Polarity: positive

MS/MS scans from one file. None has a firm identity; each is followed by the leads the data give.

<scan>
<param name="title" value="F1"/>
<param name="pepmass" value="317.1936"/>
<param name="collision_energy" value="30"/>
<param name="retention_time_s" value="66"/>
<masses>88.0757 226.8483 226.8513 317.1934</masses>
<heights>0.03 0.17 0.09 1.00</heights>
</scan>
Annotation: Ion formula C14H30NaO6+; adduct and structure open. This ion alone may not settle the call.

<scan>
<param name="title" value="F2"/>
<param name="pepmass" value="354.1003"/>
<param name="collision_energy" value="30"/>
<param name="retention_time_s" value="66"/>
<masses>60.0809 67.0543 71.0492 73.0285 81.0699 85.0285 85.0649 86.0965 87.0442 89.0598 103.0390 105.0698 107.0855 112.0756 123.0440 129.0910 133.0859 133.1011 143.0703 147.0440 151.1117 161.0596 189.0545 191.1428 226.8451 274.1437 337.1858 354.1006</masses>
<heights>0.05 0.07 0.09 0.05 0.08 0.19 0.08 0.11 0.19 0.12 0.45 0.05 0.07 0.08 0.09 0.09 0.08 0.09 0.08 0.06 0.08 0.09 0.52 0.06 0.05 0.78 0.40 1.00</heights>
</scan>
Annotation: Likely formula C16H19NO6S ([M+H]+, ion C16H20NO6S+). Estimated probability 0.82.
Fragment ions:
- 60.0809 C3H10N+
- 67.0543 C5H7+
- 71.0492 C4H7O+
- 73.0285 C3H5O2+
- 81.0699 C6H9+
- 85.0285 C4H5O2+
- 85.0649 C5H9O+
- 86.0965 C5H12N+
- 87.0442 C4H7O2+
- 89.0598 C4H9O2+
- 103.0390 C4H7O3+
- 105.0698 C8H9+
- 107.0855 C8H11+
- 112.0756 C6H10NO+
- 123.0440 C7H7O2+
- 129.0910 C7H13O2+
- 133.0859 C6H13O3+
- 133.1011 C10H13+
- 143.0703 C7H11O3+
- 147.0440 C9H7O2+
- 151.1117 C10H15O+
- 161.0596 C10H9O2+ loss of C6H11NO4S
- 189.0545 C11H9O3+ loss of C5H11NO3S
- 191.1428 C13H19O+ loss of C3HNO5S
- 274.1437 C16H20NO3+ loss of SO3
- 354.1006 precursor

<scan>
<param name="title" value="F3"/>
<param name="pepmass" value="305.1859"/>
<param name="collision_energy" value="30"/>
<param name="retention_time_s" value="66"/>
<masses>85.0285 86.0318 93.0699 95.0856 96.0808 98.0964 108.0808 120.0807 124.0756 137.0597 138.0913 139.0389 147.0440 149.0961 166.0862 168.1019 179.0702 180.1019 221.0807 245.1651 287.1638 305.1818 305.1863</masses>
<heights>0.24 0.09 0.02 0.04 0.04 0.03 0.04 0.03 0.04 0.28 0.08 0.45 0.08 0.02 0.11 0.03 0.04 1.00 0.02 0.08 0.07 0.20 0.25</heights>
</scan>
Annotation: Low-mass fragments fit 166.0862 C9H12NO2+, 139.0389 C7H7O3+, 138.0913 C8H12NO+, 137.0597 C8H9O2+, 85.0285 C4H5O2+. Tentative formulas, best first: C17H25N2O3+ 0.47. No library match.

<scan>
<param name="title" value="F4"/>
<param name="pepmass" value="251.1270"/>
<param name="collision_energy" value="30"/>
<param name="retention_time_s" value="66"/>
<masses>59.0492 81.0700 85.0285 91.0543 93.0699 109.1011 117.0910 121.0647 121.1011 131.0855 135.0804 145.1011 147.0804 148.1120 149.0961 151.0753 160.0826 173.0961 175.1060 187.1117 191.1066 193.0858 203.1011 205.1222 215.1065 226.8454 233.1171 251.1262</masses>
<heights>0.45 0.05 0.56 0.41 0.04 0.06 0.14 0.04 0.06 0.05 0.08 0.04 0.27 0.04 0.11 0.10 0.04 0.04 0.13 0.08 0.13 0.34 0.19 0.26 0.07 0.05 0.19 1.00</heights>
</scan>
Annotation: Ion formula probably C14H19O4+. Estimated probability 0.85.
Fragment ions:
- 59.0492 C3H7O+ loss of C11H12O3
- 81.0700 C6H9+ loss of C8H10O4
- 85.0285 C4H5O2+ loss of C10H14O2
- 91.0543 C7H7+ loss of C7H12O4
- 93.0699 C7H9+ loss of C7H10O4
- 109.1011 C8H13+ loss of C6H6O4
- 117.0910 C6H13O2+ loss of C8H6O2
- 121.0647 C8H9O+ loss of C6H10O3
- 121.1011 C9H13+ loss of C5H6O4
- 131.0855 C10H11+ loss of C4H8O4
- 135.0804 C9H11O+ loss of C5H8O3
- 145.1011 C11H13+ loss of C3H6O4
- 147.0804 C10H11O+ loss of C4H8O3
- 149.0961 C10H13O+ loss of C4H6O3
- 151.0753 C9H11O2+ loss of C5H8O2
- 173.0961 C12H13O+ loss of C2H6O3
- 187.1117 C13H15O+ loss of CH2O2 + H2O
- 191.1066 C12H15O2+ loss of C2H4O2
- 193.0858 C11H13O3+ loss of C3H6O
- 205.1222 C13H17O2+ loss of CH2O2
- 215.1065 C14H15O2+ loss of 2 H2O
- 233.1171 C14H17O3+ loss of H2O
- 251.1262 precursor

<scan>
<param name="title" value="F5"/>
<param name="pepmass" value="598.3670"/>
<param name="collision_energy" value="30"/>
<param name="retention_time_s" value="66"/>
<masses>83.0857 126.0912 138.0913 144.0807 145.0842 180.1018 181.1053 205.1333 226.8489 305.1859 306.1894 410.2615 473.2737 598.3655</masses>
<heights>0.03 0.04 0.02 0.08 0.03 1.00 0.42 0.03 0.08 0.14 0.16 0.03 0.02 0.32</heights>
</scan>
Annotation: [M+H]+ of C33H48N4O6; best candidate, uncertain: Stercobilinogen, CCC1C(=O)NC(Cc2[nH]c(Cc3[nH]c(CC4NC(=O)C(C)C4CC)c(C)c3CCC(=O)O)c(CCC(=O)O)c2C)C1C. What was isolated is the M+1 isotope of that ion. Estimated probability 0.70.

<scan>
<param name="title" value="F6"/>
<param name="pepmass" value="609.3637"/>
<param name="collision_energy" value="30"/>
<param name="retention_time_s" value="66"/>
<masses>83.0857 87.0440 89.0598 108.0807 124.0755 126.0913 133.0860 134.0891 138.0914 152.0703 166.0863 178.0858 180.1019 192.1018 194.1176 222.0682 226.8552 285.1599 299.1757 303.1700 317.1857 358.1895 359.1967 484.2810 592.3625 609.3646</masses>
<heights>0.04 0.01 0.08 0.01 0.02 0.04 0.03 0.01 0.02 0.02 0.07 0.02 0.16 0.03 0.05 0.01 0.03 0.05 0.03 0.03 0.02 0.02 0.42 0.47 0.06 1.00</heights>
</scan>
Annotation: Likely formula C34H48N4O6 ([M+H]+, ion C34H49N4O6+). Estimated probability 0.72.
Fragment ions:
- 83.0857 C6H11+
- 126.0913 C7H12NO+
- 138.0914 C8H12NO+
- 166.0863 C9H12NO2+
- 178.0858 C10H12NO2+
- 180.1019 C10H14NO2+
- 192.1018 C11H14NO2+
- 194.1176 C11H16NO2+
- 285.1599 C17H21N2O2+
- 299.1757 C18H23N2O2+
- 303.1700 C17H23N2O3+
- 359.1967 C20H27N2O4+
- 484.2810 C27H38N3O5+ loss of C7H11NO
- 592.3625 C34H48N4O5+•
- 609.3646 precursor
Ranked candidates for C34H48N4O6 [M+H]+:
- CCC1C(=O)NC(C(C)C2=NC(=Cc3[nH]c(CC4NC(=O)C(C)C4CC)c(C)c3CCC(=O)O)C(CCC(=O)O)=C2C)C1C 0.16
- CCC1=C(C)C(Cc2[nH]c(CC3N=C(CC4NC(=O)C(C)C4CC)C(C)=C3CCC(=O)O)c(CCC(=O)OC)c2C)NC1=O (in silico) 0.04
- other 0.80

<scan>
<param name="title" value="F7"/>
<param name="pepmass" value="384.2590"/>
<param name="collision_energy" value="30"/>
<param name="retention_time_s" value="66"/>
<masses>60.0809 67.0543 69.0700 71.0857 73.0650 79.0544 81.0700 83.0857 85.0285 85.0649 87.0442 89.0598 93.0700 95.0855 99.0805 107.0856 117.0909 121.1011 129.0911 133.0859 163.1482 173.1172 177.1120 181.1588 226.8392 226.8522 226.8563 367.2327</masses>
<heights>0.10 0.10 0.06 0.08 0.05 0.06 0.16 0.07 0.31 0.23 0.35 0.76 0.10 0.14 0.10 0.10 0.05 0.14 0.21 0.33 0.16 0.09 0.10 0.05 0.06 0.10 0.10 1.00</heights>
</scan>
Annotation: Ion formula probably C17H38NO8+. The call may need more than this one scan. Estimated probability 0.74.
Fragment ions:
- 67.0543 C5H7+
- 69.0700 C5H9+
- 71.0857 C5H11+
- 73.0650 C4H9O+
- 79.0544 C6H7+
- 81.0700 C6H9+
- 83.0857 C6H11+
- 85.0285 C4H5O2+
- 85.0649 C5H9O+
- 87.0442 C4H7O2+
- 89.0598 C4H9O2+
- 93.0700 C7H9+
- 95.0855 C7H11+
- 99.0805 C6H11O+
- 107.0856 C8H11+
- 117.0909 C6H13O2+
- 121.1011 C9H13+
- 129.0911 C7H13O2+
- 133.0859 C6H13O3+
- 163.1482 C12H19+
- 173.1172 C9H17O3+
- 177.1120 C8H17O4+
- 181.1588 C12H21O+
- 367.2327 C17H35O8+ loss of NH3

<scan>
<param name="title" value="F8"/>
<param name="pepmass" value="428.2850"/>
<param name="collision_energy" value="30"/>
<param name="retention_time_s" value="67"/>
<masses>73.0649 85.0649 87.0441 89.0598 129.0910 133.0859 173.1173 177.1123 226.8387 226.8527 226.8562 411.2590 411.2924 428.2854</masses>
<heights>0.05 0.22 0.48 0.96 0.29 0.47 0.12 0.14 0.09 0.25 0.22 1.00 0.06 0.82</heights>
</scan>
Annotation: [M+NH4]+ of C19H38O9; best candidate, uncertain: C=CCOCCOCCOCCOCCOCCOCCOCCOCCO. Likely class: Organooxygen compounds. Estimated probability 0.59.
Fragment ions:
- 73.0649 C4H9O+
- 85.0649 C5H9O+
- 87.0441 C4H7O2+
- 89.0598 C4H9O2+
- 129.0910 C7H13O2+
- 133.0859 C6H13O3+
- 173.1173 C9H17O3+
- 177.1123 C8H17O4+
- 411.2590 C19H39O9+ loss of NH3
- 428.2854 precursor
Ranked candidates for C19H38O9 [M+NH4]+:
- C=CCOCCOCCOCCOCCOCCOCCOCCOCCO 0.59
- C=C(C)OCCOCCOCCOCCOCCOCCOCCOCCO 0.05
- other 0.36

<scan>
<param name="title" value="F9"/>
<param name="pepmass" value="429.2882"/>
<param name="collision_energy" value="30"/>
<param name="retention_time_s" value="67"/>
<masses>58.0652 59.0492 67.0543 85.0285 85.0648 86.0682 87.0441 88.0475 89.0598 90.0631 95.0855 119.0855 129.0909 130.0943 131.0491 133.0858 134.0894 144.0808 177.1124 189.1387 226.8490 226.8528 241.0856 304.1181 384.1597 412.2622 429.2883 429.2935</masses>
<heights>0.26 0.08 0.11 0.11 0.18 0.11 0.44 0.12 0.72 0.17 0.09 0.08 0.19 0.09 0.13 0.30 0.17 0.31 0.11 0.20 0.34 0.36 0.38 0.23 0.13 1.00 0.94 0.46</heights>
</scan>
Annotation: Ion formula C19H42NO9+; adduct and structure open. What was isolated is the M+1 isotope of that ion.

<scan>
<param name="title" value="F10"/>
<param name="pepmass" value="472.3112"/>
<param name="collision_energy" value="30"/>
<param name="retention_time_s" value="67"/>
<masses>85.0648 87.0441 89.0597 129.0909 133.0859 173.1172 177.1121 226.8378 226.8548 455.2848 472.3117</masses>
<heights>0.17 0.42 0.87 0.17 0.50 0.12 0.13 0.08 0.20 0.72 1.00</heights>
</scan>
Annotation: [M+NH4]+ of C21H42O10; best candidate, uncertain: C=CCOCCOCCOCCOCCOCCOCCOCCOCCOCCO. Likely class: Organooxygen compounds. Estimated probability 0.60.
Fragment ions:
- 85.0648 C5H9O+
- 87.0441 C4H7O2+
- 89.0597 C4H9O2+
- 129.0909 C7H13O2+
- 133.0859 C6H13O3+
- 173.1172 C9H17O3+
- 177.1121 C8H17O4+
- 455.2848 C21H43O10+ loss of NH3
- 472.3117 precursor
Ranked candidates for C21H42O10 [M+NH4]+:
- C=CCOCCOCCOCCOCCOCCOCCOCCOCCOCCO 0.60
- other 0.40

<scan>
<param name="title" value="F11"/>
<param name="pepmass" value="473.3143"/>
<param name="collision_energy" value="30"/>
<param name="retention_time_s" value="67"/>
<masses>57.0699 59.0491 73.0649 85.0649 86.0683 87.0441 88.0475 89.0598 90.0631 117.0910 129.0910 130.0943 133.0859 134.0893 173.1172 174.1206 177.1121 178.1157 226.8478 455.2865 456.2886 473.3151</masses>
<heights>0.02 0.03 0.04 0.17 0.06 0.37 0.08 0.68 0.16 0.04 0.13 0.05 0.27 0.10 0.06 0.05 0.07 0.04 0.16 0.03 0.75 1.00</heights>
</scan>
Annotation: Ion formula C21H46NO10+; adduct and structure open. Likely class: Organooxygen compounds. What was isolated is the M+1 isotope of that ion. Estimated probability 0.97.

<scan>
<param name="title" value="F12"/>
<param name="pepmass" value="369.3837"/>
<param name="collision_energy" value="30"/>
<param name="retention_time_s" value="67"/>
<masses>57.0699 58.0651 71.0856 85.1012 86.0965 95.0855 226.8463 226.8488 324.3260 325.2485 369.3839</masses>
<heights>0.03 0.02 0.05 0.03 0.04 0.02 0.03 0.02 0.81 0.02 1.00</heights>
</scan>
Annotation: Tentatively Stearamidopropyl dimethylamine, CCCCCCCCCCCCCCCCCC(=O)NCCCN(C)C or a related isomer (C23H48N2O, [M+H]+). The call may need more than this one scan. Estimated probability 0.52.
Fragment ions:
- 57.0699 C4H9+
- 71.0856 C5H11+
- 86.0965 C5H12N+
- 324.3260 C21H42NO+ loss of C2H7N
- 369.3839 precursor
Ranked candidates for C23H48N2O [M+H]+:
- Stearamidopropyl dimethylamine, CCCCCCCCCCCCCCCCCC(=O)NCCCN(C)C 0.52
- other 0.48

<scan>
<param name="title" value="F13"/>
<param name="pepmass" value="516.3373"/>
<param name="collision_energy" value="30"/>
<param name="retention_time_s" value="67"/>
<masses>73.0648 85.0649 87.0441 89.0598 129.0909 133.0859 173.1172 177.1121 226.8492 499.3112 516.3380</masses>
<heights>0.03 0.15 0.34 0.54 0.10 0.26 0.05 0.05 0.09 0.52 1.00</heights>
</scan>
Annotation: [M+NH4]+ of C23H46O11; best candidate, uncertain: C=CCOCCOCCOCCOCCOCCOCCOCCOCCOCCOCCO. Likely class: Organooxygen compounds. Estimated probability 0.59.
Fragment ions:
- 73.0648 C4H9O+
- 85.0649 C5H9O+
- 87.0441 C4H7O2+
- 89.0598 C4H9O2+
- 129.0909 C7H13O2+
- 133.0859 C6H13O3+
- 173.1172 C9H17O3+
- 177.1121 C8H17O4+
- 499.3112 C23H47O11+ loss of NH3
- 516.3380 precursor
Ranked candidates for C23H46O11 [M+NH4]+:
- C=CCOCCOCCOCCOCCOCCOCCOCCOCCOCCOCCO 0.59
- other 0.41

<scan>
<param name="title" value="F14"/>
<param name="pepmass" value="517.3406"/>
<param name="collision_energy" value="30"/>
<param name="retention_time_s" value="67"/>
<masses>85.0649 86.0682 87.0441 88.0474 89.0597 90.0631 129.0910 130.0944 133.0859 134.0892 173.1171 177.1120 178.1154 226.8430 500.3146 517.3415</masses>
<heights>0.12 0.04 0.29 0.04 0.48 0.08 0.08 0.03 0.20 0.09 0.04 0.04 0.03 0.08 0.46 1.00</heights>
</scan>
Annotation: [M+NH4]+ of C23H46O11; best candidate, uncertain: C=CCOCCOCCOCCOCCOCCOCCOCCOCCOCCOCCO. Likely class: Organooxygen compounds. What was isolated is the M+1 isotope of that ion. Estimated probability 0.56.

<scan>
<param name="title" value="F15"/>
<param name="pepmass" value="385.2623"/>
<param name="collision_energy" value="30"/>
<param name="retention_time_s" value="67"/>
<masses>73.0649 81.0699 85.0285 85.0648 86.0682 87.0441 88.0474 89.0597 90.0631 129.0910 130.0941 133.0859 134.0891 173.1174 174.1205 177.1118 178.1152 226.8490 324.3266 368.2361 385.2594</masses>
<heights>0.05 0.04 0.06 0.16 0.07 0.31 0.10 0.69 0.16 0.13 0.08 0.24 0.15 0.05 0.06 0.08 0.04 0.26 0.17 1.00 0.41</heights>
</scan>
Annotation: Losses from the precursor: NH3 to 368.2361. Low-mass fragments fit 173.1174 C9H17O3+, 133.0859 C6H13O3+, 129.0910 C7H13O2+, 89.0597 C4H9O2+, 87.0441 C4H7O2+, 85.0648 C5H9O+, 85.0285 C4H5O2+. Formula: undetermined. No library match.

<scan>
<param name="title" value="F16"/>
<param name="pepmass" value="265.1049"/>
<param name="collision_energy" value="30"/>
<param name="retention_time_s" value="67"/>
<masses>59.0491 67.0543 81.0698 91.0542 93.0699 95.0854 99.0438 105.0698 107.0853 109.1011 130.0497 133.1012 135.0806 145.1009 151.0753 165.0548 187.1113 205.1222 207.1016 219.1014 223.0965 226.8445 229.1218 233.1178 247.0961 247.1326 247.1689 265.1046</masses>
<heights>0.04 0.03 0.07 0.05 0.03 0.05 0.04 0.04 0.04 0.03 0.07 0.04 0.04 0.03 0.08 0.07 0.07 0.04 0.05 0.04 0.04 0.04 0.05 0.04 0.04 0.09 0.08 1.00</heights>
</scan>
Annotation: Low-mass fragments fit 151.0753 C9H11O2+, 145.1009 C11H13+, 135.0806 C9H11O+, 133.1012 C10H13+, 130.0497 C5H8NO3+, 109.1011 C8H13+, 107.0853 C8H11+, 105.0698 C8H9+, 99.0438 C5H7O2+, 95.0854 C7H11+, 93.0699 C7H9+, 91.0542 C7H7+, 81.0698 C6H9+, 67.0543 C5H7+, 59.0491 C3H7O+. Formula: undetermined. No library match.

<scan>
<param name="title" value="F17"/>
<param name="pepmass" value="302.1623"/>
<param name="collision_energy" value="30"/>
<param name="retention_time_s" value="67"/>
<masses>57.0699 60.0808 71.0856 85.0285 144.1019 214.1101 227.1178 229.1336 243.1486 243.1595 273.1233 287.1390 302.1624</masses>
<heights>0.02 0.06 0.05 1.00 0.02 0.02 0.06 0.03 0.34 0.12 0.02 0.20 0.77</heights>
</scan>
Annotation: Low-mass fragments fit 85.0285 C4H5O2+, 71.0856 C5H11+, 60.0808 C3H10N+. Formula: undetermined. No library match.

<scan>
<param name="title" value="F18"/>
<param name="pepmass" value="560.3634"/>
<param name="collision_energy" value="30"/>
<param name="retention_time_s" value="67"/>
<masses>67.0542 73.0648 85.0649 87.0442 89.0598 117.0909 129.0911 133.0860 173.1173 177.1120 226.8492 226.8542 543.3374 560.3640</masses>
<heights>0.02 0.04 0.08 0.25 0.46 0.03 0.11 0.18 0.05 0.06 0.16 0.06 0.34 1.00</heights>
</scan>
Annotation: [M+NH4]+ of C25H50O12; best candidate, uncertain: C=CCOCCOCCOCCOCCOCCOCCOCCOCCOCCOCCOCCO. Likely class: Organooxygen compounds. Estimated probability 0.59.
Fragment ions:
- 67.0542 C5H7+
- 73.0648 C4H9O+
- 85.0649 C5H9O+
- 87.0442 C4H7O2+
- 89.0598 C4H9O2+
- 117.0909 C6H13O2+
- 129.0911 C7H13O2+
- 133.0860 C6H13O3+
- 173.1173 C9H17O3+
- 177.1120 C8H17O4+
- 543.3374 C25H51O12+ loss of NH3
- 560.3640 precursor
Ranked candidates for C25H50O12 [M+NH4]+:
- C=CCOCCOCCOCCOCCOCCOCCOCCOCCOCCOCCOCCO 0.59
- other 0.41

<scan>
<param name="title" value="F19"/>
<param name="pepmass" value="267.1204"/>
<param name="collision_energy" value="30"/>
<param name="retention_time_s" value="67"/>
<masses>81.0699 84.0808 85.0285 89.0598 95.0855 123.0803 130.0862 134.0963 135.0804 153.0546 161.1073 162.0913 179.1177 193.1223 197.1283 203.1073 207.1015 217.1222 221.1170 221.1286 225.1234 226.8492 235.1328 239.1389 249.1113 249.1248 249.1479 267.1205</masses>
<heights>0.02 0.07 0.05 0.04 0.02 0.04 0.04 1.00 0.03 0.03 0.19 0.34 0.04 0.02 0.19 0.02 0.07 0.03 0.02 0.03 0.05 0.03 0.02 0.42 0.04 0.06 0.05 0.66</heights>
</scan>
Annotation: Ion formula probably C12H20NaO5+. The call may need more than this one scan. Some main peaks are unassigned, so the spectrum may be mixed.
